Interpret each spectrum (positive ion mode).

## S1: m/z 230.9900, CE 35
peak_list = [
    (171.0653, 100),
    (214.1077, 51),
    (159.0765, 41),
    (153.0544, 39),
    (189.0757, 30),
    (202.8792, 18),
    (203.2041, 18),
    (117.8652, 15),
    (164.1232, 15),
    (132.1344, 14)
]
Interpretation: No confident formula. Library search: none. RT 16.1 min.

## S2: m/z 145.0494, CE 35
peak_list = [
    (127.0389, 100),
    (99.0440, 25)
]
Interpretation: Ion formula C6H9O4+; adduct and structure open. This scan alone may not settle the call. Confidence 0.98. RT 16.3 min.
Peak formulas, by exact mass: 127.0389 C6H7O3+; 99.0440 C5H7O2+

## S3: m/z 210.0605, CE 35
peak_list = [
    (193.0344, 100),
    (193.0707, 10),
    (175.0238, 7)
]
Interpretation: Likely formula C6H8O7 ([M+NH4]+, ion C6H12NO7+). Confidence 0.75. RT 16.4 min.
Ranked candidates for C6H8O7 [M+NH4]+: Citric acid, O=C(O)CC(O)(CC(=O)O)C(=O)O (21%); 3,4,5,6-tetrahydroxy-3,4-dihydro-2H-pyran-2-carboxylic acid, O=C(O)C1OC(O)=C(O)C(O)C1O (7%); Isocitric acid, O=C(O)CC(C(=O)O)C(O)C(=O)O (7%); none of these (65%)
Peak formulas, by exact mass: 193.0344 C6H9O7+; 175.0238 C6H7O6+

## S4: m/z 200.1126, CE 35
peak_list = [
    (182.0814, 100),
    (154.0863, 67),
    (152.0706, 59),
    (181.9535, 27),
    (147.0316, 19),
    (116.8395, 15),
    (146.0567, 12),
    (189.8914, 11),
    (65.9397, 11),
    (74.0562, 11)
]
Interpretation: Ion formula probably C6H18NO6+. Another ion of the same compound would help confirm this. Much of the strong signal is not assigned to this ion. RT 16.5 min.

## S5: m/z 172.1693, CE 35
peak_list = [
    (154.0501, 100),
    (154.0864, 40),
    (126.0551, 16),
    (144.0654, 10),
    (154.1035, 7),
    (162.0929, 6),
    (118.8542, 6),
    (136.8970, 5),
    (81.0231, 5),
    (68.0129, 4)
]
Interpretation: Ion formula probably C10H22NO+. Much of the strong signal is not assigned to this ion. RT 16.8 min.

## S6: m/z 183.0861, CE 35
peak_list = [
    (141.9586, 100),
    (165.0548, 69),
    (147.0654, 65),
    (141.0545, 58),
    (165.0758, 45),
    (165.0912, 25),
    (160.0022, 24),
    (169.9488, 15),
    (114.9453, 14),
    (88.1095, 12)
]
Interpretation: Ion formula probably C6H15O6+. Much of the strong signal is not assigned to this ion. RT 17.0 min.

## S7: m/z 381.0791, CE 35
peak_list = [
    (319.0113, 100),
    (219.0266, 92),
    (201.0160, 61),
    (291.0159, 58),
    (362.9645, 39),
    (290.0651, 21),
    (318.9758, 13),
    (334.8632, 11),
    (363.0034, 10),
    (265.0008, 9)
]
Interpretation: Losses from the precursor: C6H10O5 to 219.0266, C6H12O6 to 201.0160. No confident formula. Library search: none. RT 17.0 min.

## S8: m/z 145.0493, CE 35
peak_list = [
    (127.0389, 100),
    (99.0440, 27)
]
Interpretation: Losses from the precursor: H2O to 127.0389, CH2O2 to 99.0440. Ranked ion formulas (unconfirmed): C6H9O4+ 0.97. Top candidate: [M+H]+ of C6H8O4. Under C6H9O4+: assigned ions: 127.0389 C6H7O3+, 99.0440 C5H7O2+. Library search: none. RT 17.1 min.

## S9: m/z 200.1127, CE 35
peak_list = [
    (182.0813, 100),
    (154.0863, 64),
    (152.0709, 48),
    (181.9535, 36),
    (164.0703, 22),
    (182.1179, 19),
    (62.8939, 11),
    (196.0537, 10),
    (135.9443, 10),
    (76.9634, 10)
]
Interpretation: Ion formula probably C6H18NO6+. Another ion of the same compound would help confirm this. Much of the strong signal is not assigned to this ion. RT 17.3 min.

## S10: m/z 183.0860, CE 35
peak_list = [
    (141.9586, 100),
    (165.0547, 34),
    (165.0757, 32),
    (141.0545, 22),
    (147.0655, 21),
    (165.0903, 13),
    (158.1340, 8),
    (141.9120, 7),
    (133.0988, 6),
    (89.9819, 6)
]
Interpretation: Ion formula C6H15O6+; adduct and structure open. Much of the strong signal is not assigned to this ion. RT 17.8 min.

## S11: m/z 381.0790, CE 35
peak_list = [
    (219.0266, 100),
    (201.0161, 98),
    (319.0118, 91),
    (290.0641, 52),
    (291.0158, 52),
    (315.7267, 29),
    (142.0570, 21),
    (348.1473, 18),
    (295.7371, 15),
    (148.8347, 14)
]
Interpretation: Ion formula probably C15H18NaO10+. RT 17.9 min.

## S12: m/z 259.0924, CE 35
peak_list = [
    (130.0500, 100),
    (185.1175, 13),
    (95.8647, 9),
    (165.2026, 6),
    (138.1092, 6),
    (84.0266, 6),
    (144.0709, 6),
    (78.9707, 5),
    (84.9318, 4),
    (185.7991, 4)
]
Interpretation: Ion formula probably C10H15N2O6+. Confidence 0.68. RT 18.3 min.
Peak formulas, by exact mass: 130.0500 C5H8NO3+

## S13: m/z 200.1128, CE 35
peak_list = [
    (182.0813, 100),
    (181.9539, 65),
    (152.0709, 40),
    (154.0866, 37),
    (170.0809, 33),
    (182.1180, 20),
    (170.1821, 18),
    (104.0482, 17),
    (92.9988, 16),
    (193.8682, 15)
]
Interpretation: No confident formula. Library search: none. RT 18.3 min.

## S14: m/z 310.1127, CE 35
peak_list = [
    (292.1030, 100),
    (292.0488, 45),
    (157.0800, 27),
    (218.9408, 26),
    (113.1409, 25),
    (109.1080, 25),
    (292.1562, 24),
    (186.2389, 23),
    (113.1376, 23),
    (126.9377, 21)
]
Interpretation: Ion formula probably C11H20NO9+. Much of the strong signal is not assigned to this ion. RT 18.6 min.

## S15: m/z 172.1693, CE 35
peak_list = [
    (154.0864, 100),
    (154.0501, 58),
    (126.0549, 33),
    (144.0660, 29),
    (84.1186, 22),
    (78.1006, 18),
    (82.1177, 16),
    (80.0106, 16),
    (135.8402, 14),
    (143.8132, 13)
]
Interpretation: Ion formula probably C10H22NO+. Much of the strong signal is not assigned to this ion. RT 18.7 min.

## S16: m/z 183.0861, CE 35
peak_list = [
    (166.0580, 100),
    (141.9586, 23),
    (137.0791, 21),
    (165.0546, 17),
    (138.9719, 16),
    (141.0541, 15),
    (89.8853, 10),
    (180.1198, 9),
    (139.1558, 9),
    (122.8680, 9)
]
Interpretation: Ion formula probably C6H15O6+. This spectrum alone may not be enough to confirm it. RT 18.7 min.

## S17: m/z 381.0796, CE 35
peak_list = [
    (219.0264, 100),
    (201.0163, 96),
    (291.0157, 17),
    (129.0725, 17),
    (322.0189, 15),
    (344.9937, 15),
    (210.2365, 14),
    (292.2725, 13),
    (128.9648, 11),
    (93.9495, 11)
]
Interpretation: Losses from the precursor: C6H10O5 to 219.0264, C6H12O6 to 201.0163. No confident formula. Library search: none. RT 18.8 min.

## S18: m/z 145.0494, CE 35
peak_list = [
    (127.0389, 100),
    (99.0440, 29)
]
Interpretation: Ion formula C6H9O4+; adduct and structure open. This scan alone may not settle the call. Confidence 0.97. RT 18.9 min.
Peak formulas, by exact mass: 127.0389 C6H7O3+; 99.0440 C5H7O2+

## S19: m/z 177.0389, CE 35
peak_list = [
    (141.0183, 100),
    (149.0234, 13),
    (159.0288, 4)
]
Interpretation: Likely formula C6H8O6 ([M+H]+, ion C6H9O6+). Confidence 0.78. RT 19.2 min.
Peak formulas, by exact mass: 159.0288 C6H7O5+; 141.0183 C6H5O4+

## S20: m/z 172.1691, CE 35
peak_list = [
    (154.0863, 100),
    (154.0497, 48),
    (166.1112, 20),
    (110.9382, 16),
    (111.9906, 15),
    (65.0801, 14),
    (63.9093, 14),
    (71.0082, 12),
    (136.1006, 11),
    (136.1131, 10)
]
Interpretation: Ion formula probably C10H22NO+. This scan alone may not settle the call. Much of the strong signal is not assigned to this ion. RT 19.4 min.

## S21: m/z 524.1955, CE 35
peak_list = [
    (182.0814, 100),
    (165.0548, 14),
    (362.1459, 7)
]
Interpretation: No confident formula. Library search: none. RT 19.7 min.

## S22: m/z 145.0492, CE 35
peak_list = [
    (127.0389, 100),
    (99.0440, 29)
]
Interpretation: Ion formula C6H9O4+; adduct and structure open. This scan alone may not settle the call. Confidence 0.94. RT 19.8 min.
Peak formulas, by exact mass: 127.0389 C6H7O3+; 99.0440 C5H7O2+

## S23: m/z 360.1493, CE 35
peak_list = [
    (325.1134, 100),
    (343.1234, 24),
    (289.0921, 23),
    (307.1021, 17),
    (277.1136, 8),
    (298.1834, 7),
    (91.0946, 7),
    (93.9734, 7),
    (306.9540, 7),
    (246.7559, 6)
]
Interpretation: Ion formula probably C12H26NO11+. Confidence 0.81. RT 19.9 min.
Peak formulas, by exact mass: 343.1234 C12H23O11+; 325.1134 C12H21O10+; 307.1021 C12H19O9+; 289.0921 C12H17O8+

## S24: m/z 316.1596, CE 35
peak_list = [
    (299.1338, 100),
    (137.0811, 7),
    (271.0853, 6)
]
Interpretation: Losses from the precursor: NH3 to 299.1338. Ranked ion formulas (unconfirmed): C11H26NO9+ 0.51. Top candidate: [M+NH4]+ of C11H22O9. Under C11H26NO9+: fragments: 299.1338 C11H23O9+, 137.0811 C5H13O4+. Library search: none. RT 20.0 min.

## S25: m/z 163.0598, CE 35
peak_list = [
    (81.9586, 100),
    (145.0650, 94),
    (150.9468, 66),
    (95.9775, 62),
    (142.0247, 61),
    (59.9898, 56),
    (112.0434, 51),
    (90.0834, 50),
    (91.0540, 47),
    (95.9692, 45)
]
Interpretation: Ion formula probably C6H11O5+. Another ion of the same compound would help confirm this. Much of the strong signal is not assigned to this ion. RT 20.4 min.

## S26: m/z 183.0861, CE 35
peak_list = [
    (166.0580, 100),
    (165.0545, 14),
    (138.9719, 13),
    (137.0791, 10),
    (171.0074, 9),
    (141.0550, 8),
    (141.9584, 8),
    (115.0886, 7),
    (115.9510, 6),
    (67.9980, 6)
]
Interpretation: Ion formula probably C6H15O6+. This spectrum alone may not be enough to confirm it. RT 20.5 min.

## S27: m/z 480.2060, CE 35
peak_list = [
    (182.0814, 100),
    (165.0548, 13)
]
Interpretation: Ion formula probably C20H34NO12+. Confidence 0.50. RT 20.5 min.
Peak formulas, by exact mass: 182.0814 C9H12NO3+; 165.0548 C9H9O3+

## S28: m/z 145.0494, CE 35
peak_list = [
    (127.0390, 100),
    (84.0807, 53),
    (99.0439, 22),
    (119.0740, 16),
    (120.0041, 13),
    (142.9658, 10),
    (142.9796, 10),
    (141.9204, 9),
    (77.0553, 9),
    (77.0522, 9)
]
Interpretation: Losses from the precursor: H2O to 127.0390, CH2O2 to 99.0439. No confident formula. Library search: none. RT 20.7 min.

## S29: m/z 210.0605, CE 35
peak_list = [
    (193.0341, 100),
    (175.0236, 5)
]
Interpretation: Likely formula C6H8O7 ([M+NH4]+, ion C6H12NO7+). Confidence 0.75. RT 21.0 min.
Ranked candidates for C6H8O7 [M+NH4]+: Citric acid, O=C(O)CC(O)(CC(=O)O)C(=O)O (21%); 3,4,5,6-tetrahydroxy-3,4-dihydro-2H-pyran-2-carboxylic acid, O=C(O)C1OC(O)=C(O)C(O)C1O (7%); Isocitric acid, O=C(O)CC(C(=O)O)C(O)C(=O)O (7%); none of these (65%)
Peak formulas, by exact mass: 193.0341 C6H9O7+; 175.0236 C6H7O6+

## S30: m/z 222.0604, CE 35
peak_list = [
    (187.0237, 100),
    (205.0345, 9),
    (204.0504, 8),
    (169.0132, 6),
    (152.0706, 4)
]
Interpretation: Likely formula C7H8O7 ([M+NH4]+, ion C7H12NO7+). Confidence 0.77. RT 21.2 min.
Peak formulas, by exact mass: 205.0345 C7H9O7+; 204.0504 C7H10NO6+; 187.0237 C7H7O6+; 169.0132 C7H5O5+

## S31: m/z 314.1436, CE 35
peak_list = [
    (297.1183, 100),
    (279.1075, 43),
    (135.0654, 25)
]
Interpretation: Losses from the precursor: NH3 to 297.1183, H2O + NH3 to 279.1075. No confident formula. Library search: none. RT 21.3 min.

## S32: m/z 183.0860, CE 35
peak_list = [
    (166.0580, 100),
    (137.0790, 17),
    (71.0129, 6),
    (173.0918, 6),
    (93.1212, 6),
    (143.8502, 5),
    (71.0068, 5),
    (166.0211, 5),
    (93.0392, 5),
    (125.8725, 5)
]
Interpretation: No confident formula. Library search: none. RT 21.4 min.

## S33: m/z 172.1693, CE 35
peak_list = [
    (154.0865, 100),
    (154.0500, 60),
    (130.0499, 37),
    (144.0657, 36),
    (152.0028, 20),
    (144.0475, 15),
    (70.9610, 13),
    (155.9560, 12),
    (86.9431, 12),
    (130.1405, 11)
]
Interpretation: Ion formula probably C10H22NO+. Much of the strong signal is not assigned to this ion. RT 21.9 min.

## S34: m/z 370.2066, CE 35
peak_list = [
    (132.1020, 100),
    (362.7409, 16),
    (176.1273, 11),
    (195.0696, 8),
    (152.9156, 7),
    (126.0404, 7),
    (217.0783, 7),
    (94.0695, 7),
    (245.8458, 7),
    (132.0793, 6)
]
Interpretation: Ranked ion formulas (unconfirmed): C15H32NO9+ 0.18. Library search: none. RT 22.0 min.

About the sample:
Listed for the study as a whole: Petroselinum crispum, blank sample
Instrument: LTQ-FT (Thermo Fisher Scientific)
Sample metadata: treatment: greenhouse grown; tissue: shoot; cultivar: Paramount
Project: LC-MS analysis of parsley
